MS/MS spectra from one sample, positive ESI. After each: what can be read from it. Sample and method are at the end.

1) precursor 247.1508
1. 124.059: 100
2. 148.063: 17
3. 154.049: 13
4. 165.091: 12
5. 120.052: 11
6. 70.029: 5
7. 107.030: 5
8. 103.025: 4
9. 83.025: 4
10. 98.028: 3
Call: Not annotated. Retention time: 6.4 min.

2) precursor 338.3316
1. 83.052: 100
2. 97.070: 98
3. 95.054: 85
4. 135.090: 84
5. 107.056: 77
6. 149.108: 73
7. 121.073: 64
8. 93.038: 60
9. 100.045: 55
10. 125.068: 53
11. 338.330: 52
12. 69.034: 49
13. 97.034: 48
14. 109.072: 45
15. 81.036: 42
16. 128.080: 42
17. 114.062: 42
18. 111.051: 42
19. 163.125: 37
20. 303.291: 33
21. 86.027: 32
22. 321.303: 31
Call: No annotation. Retention time: 6.8 min.

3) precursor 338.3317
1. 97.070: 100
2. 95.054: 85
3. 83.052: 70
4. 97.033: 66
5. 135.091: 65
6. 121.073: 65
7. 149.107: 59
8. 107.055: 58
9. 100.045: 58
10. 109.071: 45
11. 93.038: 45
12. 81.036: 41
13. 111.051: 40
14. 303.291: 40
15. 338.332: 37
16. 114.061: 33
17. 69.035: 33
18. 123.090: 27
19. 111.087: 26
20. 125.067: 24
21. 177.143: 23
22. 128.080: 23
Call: Unassigned. Retention time: 6.8 min.

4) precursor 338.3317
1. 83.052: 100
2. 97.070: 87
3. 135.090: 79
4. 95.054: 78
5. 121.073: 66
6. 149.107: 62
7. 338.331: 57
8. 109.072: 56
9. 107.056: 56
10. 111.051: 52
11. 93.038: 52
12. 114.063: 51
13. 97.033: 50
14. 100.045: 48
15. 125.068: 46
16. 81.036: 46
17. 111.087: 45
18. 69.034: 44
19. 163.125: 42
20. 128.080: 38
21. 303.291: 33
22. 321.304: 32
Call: Losses from the precursor: NH3 to 321.304. Retention time: 6.8 min.

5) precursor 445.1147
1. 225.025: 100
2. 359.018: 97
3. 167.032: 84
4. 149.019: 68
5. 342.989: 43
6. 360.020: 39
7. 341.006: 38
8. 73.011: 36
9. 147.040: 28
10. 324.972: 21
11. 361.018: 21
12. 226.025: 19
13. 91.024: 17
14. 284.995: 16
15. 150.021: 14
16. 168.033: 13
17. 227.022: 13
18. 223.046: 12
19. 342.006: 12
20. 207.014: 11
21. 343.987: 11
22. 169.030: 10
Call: Candidate ion formulas, none certain: C23H17N4O6+ 0.10. Retention time: 6.9 min.

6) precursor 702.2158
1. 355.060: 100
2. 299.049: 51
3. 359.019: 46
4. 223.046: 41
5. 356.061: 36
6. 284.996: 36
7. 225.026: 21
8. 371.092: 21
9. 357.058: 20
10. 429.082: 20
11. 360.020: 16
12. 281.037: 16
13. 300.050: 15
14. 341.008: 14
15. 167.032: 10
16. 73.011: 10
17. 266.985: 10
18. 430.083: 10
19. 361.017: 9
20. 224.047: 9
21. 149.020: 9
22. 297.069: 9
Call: Candidate ion formulas, none certain: C33H40N3O10S2+ 0.11. Retention time: 6.9 min.

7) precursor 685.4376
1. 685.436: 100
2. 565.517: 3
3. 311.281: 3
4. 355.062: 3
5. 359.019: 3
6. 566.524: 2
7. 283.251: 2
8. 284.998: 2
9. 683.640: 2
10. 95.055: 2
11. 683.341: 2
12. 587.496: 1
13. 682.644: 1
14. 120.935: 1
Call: Best ion formula, uncertain: C37H67O7P2+. A better scan would help confirm this. Retention time: 7.1 min.

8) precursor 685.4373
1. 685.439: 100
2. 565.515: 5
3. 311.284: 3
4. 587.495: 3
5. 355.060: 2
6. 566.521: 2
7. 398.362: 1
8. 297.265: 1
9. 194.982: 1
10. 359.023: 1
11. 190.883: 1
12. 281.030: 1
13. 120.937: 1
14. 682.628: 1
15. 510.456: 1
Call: Best ion formula, uncertain: C37H67O7P2+. A better scan would help confirm this. Retention time: 7.2 min.

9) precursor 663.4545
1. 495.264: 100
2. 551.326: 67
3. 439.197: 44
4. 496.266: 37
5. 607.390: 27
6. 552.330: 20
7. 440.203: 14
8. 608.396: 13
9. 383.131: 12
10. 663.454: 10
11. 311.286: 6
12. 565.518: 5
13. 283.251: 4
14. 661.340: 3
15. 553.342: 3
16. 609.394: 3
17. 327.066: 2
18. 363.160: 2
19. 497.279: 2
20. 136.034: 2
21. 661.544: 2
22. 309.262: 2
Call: [M+H]+ of C42H63O4P, probably Tris(2,4-di-tert-butylphenyl)phosphate, CC(C)(C)c1ccc(OP(=O)(Oc2ccc(C(C)(C)C)cc2C(C)(C)C)Oc2ccc(C(C)(C)C)cc2C(C)(C)C)c(C(C)(C)C)c1. Retention time: 7.2 min.

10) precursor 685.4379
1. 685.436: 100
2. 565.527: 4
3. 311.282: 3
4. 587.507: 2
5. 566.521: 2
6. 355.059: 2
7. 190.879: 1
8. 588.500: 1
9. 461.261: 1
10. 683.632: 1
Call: Best ion formula, uncertain: C37H67O7P2+. A better scan would help confirm this. Retention time: 7.2 min.

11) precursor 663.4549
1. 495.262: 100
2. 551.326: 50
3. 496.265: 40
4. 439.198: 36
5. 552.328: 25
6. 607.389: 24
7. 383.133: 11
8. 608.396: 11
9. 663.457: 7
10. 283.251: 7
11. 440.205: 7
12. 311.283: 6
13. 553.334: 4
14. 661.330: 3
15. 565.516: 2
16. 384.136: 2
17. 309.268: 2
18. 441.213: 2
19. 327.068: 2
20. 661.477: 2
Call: Ion formula C42H64O4P+; adduct and structure open. A better scan would help confirm this. Retention time: 7.2 min.

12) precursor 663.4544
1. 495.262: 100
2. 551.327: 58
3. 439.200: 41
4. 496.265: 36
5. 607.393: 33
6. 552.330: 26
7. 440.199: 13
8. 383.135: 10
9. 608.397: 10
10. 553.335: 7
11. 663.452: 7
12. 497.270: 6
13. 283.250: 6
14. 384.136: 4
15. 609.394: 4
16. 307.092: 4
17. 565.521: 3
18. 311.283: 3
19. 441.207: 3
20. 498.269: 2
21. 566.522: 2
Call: Ion formula C42H64O4P+; adduct and structure open. A better scan would help confirm this. Retention time: 7.2 min.

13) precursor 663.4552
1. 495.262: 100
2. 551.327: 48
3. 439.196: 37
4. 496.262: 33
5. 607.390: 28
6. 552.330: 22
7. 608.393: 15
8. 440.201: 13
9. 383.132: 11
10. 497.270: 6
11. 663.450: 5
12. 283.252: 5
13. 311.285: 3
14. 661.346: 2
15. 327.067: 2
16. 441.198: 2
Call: Ion formula C42H64O4P+; adduct and structure open. A better scan would help confirm this. Retention time: 7.2 min.

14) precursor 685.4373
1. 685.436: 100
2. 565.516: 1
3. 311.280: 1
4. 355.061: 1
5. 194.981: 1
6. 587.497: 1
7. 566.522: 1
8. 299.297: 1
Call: Best ion formula, uncertain: C37H67O7P2+. A better scan would help confirm this. Retention time: 7.3 min.

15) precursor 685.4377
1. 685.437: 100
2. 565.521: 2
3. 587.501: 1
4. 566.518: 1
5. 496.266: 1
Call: Ion formula C42H63NaO4P+; adduct and structure open. This ion alone may not settle the call. Retention time: 7.3 min.

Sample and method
MS platform: impact HD
Run type: pooled QC
Title: Human Skin Microbiome Isolates
MassIVE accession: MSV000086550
